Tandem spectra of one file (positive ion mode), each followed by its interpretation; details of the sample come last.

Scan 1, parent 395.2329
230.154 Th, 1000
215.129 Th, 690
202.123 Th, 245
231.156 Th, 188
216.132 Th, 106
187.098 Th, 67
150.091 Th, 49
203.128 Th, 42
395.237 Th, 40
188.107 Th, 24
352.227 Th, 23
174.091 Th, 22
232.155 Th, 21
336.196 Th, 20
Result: Peaks explained: 230.154 C15H20NO+, 150.091 C9H12NO+. Best ion formula, uncertain: C24H31N2O3+. Estimated probability 0.51. Observed at 445 s.

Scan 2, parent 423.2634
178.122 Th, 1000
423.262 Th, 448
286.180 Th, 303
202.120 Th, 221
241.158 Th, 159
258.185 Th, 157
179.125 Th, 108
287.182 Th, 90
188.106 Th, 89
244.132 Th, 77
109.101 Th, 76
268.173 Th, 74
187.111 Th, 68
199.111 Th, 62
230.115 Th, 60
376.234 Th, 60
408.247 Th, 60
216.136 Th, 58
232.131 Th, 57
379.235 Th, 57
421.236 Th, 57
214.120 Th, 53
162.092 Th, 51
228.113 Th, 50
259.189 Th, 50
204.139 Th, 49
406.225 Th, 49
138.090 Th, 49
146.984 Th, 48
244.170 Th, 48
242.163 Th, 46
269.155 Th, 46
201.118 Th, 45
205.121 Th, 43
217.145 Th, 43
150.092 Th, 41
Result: Peaks explained: 286.180 C18H24NO2+, 241.158 C17H21O+, 178.122 C11H16NO+. Best ion formula, uncertain: C26H35N2O3+. Estimated probability 0.57. Observed at 438 s.

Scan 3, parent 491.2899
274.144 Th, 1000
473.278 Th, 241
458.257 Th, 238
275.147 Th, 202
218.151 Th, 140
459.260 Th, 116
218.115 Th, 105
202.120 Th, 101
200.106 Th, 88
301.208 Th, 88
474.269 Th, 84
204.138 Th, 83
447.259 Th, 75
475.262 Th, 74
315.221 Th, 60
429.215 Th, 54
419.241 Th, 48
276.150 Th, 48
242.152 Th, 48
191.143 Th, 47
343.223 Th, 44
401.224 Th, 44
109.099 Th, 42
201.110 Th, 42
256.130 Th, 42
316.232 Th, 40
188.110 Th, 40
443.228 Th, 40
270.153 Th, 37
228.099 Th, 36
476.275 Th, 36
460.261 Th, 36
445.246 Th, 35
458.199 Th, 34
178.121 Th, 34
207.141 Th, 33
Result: Mass differences fit H2O to 473.278. Ranked ion formulas (unconfirmed): C22H43N4O6S+ 0.19. Observed at 446 s.

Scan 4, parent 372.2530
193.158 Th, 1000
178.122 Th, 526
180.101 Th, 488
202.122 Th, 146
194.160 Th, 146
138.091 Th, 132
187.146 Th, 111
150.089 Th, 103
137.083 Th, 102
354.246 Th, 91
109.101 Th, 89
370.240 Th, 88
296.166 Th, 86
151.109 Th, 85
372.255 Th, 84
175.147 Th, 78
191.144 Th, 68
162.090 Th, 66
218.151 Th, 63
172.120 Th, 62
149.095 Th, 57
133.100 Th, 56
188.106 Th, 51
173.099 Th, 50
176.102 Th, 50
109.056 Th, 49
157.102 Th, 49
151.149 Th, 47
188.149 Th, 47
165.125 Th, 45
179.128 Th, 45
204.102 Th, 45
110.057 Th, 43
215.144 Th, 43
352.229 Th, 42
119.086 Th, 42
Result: Best ion formula, uncertain: C23H34NO3+. This ion alone may not settle the call. Estimated probability 0.60. Observed at 445 s.

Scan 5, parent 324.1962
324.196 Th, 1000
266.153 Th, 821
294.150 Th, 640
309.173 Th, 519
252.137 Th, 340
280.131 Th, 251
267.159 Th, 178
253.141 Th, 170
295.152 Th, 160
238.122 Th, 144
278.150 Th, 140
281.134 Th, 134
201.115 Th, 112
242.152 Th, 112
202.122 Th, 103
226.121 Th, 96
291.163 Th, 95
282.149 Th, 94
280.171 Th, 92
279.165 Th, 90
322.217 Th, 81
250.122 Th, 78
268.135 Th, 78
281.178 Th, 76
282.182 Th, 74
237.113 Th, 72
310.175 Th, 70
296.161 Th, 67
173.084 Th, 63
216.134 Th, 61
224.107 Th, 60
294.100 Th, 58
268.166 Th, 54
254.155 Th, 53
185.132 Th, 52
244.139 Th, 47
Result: Mass differences fit C3H6 to 282.149. Fragments: 294.150 C19H20NO2+, 266.153 C18H20NO+. Best ion formula, uncertain: C21H26NO2+. Estimated probability 0.83. Observed at 429 s.

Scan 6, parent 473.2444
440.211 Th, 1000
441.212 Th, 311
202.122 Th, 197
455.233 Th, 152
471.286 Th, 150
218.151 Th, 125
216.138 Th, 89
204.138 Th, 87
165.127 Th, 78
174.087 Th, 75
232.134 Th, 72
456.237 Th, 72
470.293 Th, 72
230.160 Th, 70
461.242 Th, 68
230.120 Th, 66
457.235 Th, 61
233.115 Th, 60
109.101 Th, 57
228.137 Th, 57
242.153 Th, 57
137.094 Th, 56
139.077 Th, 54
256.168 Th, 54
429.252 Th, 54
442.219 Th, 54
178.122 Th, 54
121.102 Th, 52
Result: Mass differences fit H2O to 455.233. Low-mass fragments fit 121.102 C9H13+, 109.101 C8H13+. Ranked ion formulas (unconfirmed): C29H33N2O4+ 0.21. Observed at 428 s.

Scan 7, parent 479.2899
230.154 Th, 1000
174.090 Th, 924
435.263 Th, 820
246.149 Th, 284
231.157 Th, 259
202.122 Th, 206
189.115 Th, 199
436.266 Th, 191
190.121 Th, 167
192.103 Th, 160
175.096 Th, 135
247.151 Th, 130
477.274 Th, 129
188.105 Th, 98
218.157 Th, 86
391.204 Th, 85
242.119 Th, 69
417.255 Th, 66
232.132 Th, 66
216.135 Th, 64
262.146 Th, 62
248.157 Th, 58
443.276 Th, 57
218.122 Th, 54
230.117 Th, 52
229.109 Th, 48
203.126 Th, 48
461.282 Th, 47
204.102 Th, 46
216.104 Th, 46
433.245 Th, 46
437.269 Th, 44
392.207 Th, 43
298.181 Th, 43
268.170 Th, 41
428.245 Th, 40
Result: Assigned ions: 435.263 C27H35N2O3+, 246.149 C15H20NO2+, 230.154 C15H20NO+, 190.121 C12H16NO+, 188.105 C12H14NO+, 174.090 C11H12NO+. Best ion formula, uncertain: C29H39N2O4+. Estimated probability 0.86. Observed at 449 s.

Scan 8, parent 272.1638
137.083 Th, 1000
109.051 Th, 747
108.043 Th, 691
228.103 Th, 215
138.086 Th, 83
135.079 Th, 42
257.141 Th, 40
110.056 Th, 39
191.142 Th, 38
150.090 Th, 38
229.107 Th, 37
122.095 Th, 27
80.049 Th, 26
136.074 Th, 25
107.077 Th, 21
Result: Fragment formulas: 228.103 C14H14NO2+, 135.079 C9H11O+, 108.043 C6H6NO+. Ion C17H22NO2+, likely [M+H]+ of C17H21NO2; structure open. Estimated probability 0.84. Observed at 435 s.

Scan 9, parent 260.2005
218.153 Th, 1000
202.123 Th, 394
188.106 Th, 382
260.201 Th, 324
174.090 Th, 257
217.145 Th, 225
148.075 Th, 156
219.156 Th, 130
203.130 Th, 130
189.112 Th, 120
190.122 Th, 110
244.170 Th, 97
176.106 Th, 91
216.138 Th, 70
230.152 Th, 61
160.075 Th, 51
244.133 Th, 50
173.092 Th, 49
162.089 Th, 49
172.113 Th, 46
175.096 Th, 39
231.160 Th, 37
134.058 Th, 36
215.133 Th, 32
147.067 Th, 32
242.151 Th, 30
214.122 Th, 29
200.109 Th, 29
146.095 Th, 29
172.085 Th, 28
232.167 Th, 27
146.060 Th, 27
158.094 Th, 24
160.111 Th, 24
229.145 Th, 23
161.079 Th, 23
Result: Mass differences fit C3H6 to 218.153. Fragment formulas: 244.170 C16H22NO+, 218.153 C14H20NO+, 190.122 C12H16NO+, 188.106 C12H14NO+, 174.090 C11H12NO+, 148.075 C9H10NO+. Ion C17H26NO+, likely [M+H]+ of C17H25NO; structure open. Estimated probability 0.84. Observed at 436 s.

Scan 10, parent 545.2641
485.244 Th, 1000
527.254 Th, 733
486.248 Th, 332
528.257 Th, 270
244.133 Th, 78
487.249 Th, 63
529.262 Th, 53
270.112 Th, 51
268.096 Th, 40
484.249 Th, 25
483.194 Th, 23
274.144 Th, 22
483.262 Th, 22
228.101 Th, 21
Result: Mass differences fit H2O to 527.254, C2H4O2 to 485.244. Best ion formula, uncertain: C32H37N2O6+. Estimated probability 0.67. Observed at 449 s.

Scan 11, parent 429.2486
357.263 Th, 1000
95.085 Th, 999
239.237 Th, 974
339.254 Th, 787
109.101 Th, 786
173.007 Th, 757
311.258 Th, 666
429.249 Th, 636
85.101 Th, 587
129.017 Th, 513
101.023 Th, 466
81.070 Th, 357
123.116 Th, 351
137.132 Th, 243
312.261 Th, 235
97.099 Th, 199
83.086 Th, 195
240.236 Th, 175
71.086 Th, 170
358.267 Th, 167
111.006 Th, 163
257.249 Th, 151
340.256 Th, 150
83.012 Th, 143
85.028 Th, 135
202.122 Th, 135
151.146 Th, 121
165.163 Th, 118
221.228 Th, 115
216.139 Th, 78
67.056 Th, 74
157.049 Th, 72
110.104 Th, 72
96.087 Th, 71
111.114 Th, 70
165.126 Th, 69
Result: Low-mass fragments fit 123.116 C9H15+, 109.101 C8H13+, 95.085 C7H11+, 85.101 C6H13+, 81.070 C6H9+. Ranked ion formulas (unconfirmed): C22H37O8+ 0.44. Observed at 453 s.

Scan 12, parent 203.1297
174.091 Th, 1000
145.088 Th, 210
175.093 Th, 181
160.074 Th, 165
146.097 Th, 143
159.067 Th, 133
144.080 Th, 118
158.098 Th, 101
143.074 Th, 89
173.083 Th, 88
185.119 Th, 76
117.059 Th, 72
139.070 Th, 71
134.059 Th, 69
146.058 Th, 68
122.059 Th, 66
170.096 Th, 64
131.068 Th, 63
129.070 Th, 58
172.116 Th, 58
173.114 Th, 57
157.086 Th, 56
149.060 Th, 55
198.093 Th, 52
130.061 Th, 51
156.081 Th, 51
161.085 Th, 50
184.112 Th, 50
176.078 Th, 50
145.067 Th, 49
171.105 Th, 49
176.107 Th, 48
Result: Low-mass fragments fit 156.081 C11H10N+, 146.097 C10H12N+, 144.080 C10H10N+, 129.070 C10H9+. Observed at 458 s.

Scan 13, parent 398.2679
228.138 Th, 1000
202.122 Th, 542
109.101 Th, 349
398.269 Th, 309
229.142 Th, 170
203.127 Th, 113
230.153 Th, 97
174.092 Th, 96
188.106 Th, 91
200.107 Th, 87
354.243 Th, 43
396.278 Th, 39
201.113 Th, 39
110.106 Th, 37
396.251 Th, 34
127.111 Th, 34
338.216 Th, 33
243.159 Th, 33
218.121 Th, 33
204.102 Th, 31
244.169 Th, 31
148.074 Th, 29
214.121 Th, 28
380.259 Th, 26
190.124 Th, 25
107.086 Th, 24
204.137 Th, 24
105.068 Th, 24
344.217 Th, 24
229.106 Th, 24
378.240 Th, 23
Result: Fragments: 230.153 C15H20NO+, 228.138 C15H18NO+, 109.101 C8H13+. Ion C25H36NO3+, likely [M+H]+ of C25H35NO3; structure open. Estimated probability 0.74. Observed at 441 s.
Chance of each structure for C25H35NO3 [M+H]+: COC(=O)C1(C)CCCC2(C)C1CCC13C=C(C(C)C)C(CC21)C1C=NC(=O)C13 (in silico): 0.15 | something else: 0.85

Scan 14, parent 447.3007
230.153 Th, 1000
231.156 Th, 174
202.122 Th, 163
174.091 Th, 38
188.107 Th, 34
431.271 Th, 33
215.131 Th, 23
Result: Ion C29H39N2O2+, likely [M+H]+ of C29H38N2O2; structure open. Estimated probability 0.76. Observed at 451 s.

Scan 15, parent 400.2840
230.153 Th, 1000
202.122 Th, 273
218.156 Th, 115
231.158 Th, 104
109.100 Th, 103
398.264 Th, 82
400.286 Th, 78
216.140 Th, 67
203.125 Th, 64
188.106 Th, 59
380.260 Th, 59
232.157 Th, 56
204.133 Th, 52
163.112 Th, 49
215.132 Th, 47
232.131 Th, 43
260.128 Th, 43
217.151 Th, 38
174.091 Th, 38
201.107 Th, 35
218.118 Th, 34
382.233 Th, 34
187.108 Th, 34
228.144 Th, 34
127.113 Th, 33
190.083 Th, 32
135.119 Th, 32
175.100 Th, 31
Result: Fragment formulas: 260.128 C15H18NO3+, 232.131 C14H18NO2+, 230.153 C15H20NO+, 188.106 C12H14NO+, 163.112 C11H15O+, 109.100 C8H13+. Best ion formula, uncertain: C25H38NO3+. Estimated probability 0.59. Observed at 447 s.

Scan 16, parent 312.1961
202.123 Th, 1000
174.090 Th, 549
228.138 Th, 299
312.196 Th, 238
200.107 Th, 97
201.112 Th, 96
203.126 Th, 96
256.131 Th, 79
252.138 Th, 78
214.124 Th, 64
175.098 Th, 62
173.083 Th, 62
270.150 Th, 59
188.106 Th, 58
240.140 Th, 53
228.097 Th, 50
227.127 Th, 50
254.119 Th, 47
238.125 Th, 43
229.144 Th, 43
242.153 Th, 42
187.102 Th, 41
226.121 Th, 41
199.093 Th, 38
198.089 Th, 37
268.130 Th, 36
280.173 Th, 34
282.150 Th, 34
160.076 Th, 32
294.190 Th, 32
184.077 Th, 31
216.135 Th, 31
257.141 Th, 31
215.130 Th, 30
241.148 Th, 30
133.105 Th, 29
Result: Main product ions: 228.138 C15H18NO+, 174.090 C11H12NO+. Best ion formula, uncertain: C20H26NO2+. Estimated probability 0.71. Observed at 433 s.

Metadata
Source given for the study: food metagenome
Mass spectrometer: maXis
Study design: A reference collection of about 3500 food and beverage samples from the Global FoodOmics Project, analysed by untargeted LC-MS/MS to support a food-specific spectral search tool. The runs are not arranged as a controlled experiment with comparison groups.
Extract: ethanol
Method: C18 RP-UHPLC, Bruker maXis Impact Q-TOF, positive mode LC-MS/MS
Material: food and beverage
Dataset: Global Foodomics dataset 3500
Accession: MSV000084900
